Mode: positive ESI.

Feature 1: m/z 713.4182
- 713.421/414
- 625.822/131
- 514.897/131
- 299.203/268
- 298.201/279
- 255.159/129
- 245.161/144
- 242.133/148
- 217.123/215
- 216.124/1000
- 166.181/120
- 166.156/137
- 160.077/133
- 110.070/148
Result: No formula scored well. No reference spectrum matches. RT = 3.8 min

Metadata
Study organism: Homo sapiens
MS platform: maXis
Study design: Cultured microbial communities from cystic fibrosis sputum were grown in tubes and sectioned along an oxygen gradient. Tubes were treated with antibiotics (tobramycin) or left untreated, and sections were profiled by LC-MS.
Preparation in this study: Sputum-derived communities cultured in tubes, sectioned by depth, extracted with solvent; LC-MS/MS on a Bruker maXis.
Sample metadata: material: sputum culture section; treatment: untreated
Data set: 3D WinCF Tubes
Tags: cystic fibrosis
